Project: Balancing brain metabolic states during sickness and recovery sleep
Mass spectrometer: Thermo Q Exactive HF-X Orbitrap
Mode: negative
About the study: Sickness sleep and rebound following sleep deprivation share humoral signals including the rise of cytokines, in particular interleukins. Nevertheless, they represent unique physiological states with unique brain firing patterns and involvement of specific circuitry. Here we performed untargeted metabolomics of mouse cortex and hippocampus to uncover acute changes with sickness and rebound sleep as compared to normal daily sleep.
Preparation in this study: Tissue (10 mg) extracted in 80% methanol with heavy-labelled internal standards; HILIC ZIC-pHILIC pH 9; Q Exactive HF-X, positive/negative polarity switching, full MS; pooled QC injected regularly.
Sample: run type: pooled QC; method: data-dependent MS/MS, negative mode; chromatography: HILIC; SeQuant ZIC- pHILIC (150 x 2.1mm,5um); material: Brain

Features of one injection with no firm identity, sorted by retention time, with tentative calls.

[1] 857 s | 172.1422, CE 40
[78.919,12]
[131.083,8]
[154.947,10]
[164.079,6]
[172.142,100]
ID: The ion is C10H19O2-. The selected precursor is its M+1 isotope peak.

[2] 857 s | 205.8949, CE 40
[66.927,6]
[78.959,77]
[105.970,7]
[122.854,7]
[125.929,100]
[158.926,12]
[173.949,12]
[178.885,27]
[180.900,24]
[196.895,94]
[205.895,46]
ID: Reads as inorganic or metal-containing ion. (p = 0.80)

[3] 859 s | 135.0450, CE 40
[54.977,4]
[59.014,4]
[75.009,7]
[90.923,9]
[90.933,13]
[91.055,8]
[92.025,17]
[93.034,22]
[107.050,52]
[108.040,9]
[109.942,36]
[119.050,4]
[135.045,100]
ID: Likely formula C8H8O2 ([M-H]-, ion C8H7O2-). The spectrum may be mixed.

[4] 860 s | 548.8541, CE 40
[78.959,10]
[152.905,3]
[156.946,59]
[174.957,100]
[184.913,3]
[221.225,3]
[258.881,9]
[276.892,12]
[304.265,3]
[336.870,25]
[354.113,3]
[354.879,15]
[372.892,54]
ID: Reads as inorganic or metal-containing ion. (p = 0.80) The spectrum may be mixed.

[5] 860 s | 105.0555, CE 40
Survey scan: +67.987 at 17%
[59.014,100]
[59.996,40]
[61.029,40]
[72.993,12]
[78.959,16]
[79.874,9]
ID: Tentatively Diethylene glycol, OCCOCCO or a related isomer (C4H10O3, [M-H]-). (p = 0.51).
Fragment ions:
  m/z 59.014 C2H3O2- (C2H6O lost)
  m/z 61.029 C2H5O2- (C2H4O lost)
Candidates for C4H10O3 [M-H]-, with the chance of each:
  Diethylene glycol, OCCOCCO (0.49)
  other (0.51)

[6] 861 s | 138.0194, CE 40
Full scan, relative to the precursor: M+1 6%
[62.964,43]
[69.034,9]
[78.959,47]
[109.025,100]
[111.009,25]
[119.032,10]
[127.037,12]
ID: Likely formula C6H5NO3 ([M-H]-, ion C6H4NO3-). Much of the strong signal is not assigned to this ion.

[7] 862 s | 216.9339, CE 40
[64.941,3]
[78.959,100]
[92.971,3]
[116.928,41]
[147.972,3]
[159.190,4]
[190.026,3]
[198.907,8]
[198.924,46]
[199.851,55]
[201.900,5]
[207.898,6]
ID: Reads as inorganic or metal-containing ion. (p = 0.80) The spectrum may be mixed.

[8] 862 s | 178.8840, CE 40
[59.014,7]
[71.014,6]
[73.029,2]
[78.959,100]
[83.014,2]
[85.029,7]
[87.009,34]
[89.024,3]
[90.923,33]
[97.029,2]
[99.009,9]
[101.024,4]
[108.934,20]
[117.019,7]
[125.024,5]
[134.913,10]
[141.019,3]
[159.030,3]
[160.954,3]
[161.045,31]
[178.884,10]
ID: Formula: undetermined. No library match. The spectrum may be mixed.

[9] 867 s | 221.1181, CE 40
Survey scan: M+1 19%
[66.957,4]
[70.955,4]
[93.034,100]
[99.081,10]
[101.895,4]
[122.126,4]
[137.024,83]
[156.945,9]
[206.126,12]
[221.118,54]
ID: Tentatively Hexyl salicylate, CCCCCCOC(=O)c1ccccc1O or a related isomer (C13H18O3, [M-H]-). (p = 0.51).
Fragment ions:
  m/z 93.034 C6H5O-
  m/z 99.081 C6H11O-
  m/z 137.024 C7H5O3- (C6H12 lost)
  m/z 221.118 C13H17O3- precursor
Candidates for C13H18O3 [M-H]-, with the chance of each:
  Hexyl salicylate, CCCCCCOC(=O)c1ccccc1O (0.39)
  other (0.61)

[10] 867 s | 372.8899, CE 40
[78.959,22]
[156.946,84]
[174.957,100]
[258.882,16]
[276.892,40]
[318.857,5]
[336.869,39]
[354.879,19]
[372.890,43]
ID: Reads as inorganic or metal-containing ion. (p = 0.80) The spectrum may be mixed.

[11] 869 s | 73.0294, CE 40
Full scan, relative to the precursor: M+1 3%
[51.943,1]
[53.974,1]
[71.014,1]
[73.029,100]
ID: Likely formula C3H6O2 ([M-H]-, ion C3H5O2-).

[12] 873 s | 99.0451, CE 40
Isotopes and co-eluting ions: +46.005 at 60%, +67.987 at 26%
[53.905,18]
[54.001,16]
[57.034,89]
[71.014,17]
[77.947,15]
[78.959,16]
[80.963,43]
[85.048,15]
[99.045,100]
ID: The ion is C5H7O2-. This scan alone may not settle the call.

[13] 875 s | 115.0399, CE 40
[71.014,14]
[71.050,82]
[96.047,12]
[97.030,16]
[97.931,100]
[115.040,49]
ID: Likely formula C5H8O3 ([M-H]-, ion C5H7O3-). The spectrum may be mixed.

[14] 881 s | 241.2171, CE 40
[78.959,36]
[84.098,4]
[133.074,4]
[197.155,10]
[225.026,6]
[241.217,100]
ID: The ion is C15H29O2-.

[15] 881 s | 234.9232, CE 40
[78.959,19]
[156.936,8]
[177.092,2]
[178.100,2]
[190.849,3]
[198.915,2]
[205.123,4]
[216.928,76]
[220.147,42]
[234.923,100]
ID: Reads as inorganic or metal-containing ion. (p = 0.80) The spectrum may be mixed.
